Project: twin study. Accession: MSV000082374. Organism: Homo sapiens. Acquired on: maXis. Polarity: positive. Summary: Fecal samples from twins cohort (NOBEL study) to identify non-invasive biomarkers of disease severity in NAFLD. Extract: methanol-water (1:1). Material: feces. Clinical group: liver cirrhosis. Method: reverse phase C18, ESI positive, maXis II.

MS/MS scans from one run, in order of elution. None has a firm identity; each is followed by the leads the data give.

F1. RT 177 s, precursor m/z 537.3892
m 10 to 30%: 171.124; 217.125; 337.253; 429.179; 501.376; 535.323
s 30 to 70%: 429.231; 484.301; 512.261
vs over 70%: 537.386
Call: Ion formula C30H53N2O6+; adduct and structure open. This scan alone may not settle the call. Some main peaks are unassigned, so the spectrum may be mixed.

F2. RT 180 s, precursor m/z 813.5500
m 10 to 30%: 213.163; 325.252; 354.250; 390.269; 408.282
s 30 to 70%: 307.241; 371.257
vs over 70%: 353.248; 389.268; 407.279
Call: Ion formula C48H77O10+; adduct and structure open.

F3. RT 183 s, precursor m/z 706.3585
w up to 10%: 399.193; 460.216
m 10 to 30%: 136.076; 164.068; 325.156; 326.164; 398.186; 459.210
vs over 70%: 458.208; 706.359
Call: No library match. No confident formula.
